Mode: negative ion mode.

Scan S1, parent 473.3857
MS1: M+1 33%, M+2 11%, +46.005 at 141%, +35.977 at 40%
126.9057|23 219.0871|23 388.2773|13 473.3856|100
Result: Ion formula probably C27H53O6-. This ion alone may not settle the call. It comes off at 560 s.

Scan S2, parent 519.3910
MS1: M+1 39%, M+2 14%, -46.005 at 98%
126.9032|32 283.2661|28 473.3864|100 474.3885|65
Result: Composition C28H55O8-; not identified further. A better scan would help confirm this. It comes off at 541 s.

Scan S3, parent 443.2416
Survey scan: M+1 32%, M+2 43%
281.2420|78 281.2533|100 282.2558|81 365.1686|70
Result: Ion formula probably C20H40ClO8-. This ion alone may not settle the call. It comes off at 546 s.

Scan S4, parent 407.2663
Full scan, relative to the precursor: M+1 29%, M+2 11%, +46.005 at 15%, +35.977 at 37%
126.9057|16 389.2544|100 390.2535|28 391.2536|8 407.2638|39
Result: Composition C20H39O8-; not identified further. A better scan would help confirm this. Confidence 0.91. It comes off at 544 s.
Peak formulas, by exact mass: 407.2638 C20H39O8- precursor; 389.2544 C20H37O7- (H2O lost)

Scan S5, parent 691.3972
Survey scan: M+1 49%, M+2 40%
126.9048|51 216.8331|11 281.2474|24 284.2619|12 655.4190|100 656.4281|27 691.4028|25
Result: Composition C39H60ClO8-; not identified further. This ion alone may not settle the call. It comes off at 551 s.

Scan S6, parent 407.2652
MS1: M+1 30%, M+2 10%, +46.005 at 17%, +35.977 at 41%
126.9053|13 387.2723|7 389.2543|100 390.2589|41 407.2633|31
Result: Composition C20H39O8-; not identified further. A better scan would help confirm this. Confidence 0.91. It comes off at 553 s.
Peak formulas, by exact mass: 407.2633 C20H39O8- precursor; 389.2543 C20H37O7- (H2O lost)

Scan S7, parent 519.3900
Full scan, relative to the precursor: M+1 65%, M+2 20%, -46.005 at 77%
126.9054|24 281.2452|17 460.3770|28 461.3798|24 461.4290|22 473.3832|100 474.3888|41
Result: Ion formula probably C28H55O8-. It comes off at 553 s.

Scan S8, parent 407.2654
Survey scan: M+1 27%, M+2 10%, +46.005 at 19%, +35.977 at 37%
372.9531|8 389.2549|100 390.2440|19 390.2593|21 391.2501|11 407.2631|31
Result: Composition C20H39O8-; not identified further. A better scan would help confirm this. Confidence 0.91. It comes off at 555 s.
Peak formulas, by exact mass: 407.2631 C20H39O8- precursor; 389.2549 C20H37O7- (H2O lost)

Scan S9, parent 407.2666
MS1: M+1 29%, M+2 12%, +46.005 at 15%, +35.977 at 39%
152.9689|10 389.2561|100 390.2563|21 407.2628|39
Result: Composition C20H39O8-; not identified further. A better scan would help confirm this. Confidence 0.91. It comes off at 541 s.
Peak formulas, by exact mass: 407.2628 C20H39O8- precursor; 389.2561 C20H37O7- (H2O lost)

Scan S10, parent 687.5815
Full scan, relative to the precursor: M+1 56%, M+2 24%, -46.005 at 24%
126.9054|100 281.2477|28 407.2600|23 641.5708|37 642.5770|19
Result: Ion formula probably C40H79O8-. A better scan would help confirm this. Much of the strong signal is not assigned to this ion. It comes off at 550 s.

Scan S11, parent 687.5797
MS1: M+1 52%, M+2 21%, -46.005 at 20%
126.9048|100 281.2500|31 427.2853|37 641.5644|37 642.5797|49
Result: Ion formula probably C40H79O8-. A better scan would help confirm this. Much of the strong signal is not assigned to this ion. It comes off at 555 s.

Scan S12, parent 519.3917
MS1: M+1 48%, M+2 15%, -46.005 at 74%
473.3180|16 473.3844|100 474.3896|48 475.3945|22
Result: Composition C28H55O8-; not identified further. A better scan would help confirm this. Confidence 0.92. It comes off at 555 s.
Peak formulas, by exact mass: 473.3844 C27H53O6- (CH2O2 lost)

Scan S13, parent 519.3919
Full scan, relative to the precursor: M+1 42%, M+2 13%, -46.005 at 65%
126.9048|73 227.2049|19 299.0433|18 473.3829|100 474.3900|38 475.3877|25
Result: Ion formula probably C28H55O8-. It comes off at 565 s.

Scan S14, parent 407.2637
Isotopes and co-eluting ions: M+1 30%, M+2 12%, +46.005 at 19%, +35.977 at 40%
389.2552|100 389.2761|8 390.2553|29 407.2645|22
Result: Ion formula probably C24H39O3S-. A better scan would help confirm this. It comes off at 562 s.

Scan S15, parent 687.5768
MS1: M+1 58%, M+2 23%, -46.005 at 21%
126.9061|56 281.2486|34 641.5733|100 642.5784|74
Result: Likely inorganic or metal-containing ion. Confidence 0.80. It comes off at 564 s.

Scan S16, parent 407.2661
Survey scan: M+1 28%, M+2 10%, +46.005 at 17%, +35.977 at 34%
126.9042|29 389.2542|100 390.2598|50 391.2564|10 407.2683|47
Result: Composition C20H39O8-; not identified further. A better scan would help confirm this. Confidence 0.91. It comes off at 550 s.
Peak formulas, by exact mass: 407.2683 C20H39O8- precursor; 389.2542 C20H37O7- (H2O lost)

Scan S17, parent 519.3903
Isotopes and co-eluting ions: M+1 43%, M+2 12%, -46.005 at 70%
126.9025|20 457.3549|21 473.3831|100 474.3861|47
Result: Ion formula probably C28H55O8-. Confidence 0.60. It comes off at 557 s.
Peak formulas, by exact mass: 473.3831 C27H53O6- (CH2O2 lost); 457.3549 C26H49O6- (C2H6O2 lost)

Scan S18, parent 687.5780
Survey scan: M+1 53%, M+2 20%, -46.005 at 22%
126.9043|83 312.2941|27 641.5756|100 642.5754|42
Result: Ion formula probably C40H79O8-. A better scan would help confirm this. It comes off at 559 s.

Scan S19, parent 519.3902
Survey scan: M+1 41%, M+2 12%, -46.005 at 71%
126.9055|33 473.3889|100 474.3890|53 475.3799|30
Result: Composition C28H55O8-; not identified further. A better scan would help confirm this. It comes off at 558 s.

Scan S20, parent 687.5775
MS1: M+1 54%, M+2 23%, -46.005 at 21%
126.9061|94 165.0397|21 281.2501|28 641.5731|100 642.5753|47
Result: Ion formula probably C40H79O8-. A better scan would help confirm this. It comes off at 560 s.

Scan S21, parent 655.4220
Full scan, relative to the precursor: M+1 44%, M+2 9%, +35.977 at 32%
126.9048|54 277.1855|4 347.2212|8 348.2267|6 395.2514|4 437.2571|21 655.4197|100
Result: Composition C39H59O8-; not identified further. A better scan would help confirm this. It comes off at 547 s.

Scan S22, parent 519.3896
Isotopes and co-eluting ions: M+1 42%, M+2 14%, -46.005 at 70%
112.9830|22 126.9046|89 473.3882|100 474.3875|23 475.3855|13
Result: Ion formula probably C28H55O8-. A better scan would help confirm this. Much of the strong signal is not assigned to this ion. It comes off at 562 s.

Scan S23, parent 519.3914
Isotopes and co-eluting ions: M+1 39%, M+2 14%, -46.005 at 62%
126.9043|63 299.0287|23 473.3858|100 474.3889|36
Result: Ion formula probably C28H55O8-. It comes off at 564 s.

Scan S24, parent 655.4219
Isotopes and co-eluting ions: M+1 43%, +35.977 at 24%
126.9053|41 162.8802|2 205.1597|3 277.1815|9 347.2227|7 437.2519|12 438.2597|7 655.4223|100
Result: Ion formula probably C39H59O8-. A better scan would help confirm this. It comes off at 551 s.

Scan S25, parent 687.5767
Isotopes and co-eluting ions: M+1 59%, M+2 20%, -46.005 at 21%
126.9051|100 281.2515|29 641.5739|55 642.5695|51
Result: Ion formula probably C40H79O8-. A better scan would help confirm this. Much of the strong signal is not assigned to this ion. It comes off at 557 s.

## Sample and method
Source: Asparagopsis taxiformis
Acquired on: Bruker timsTOF
Sampling year: 2022
Material: gametophyte thalli
Time: Winter
Sample metadata: month: 12; sample source: sample; chromatography: Reversed phase; Phenomenex Kinetex C18 (50 x 2.1mm,1.7um)
Project: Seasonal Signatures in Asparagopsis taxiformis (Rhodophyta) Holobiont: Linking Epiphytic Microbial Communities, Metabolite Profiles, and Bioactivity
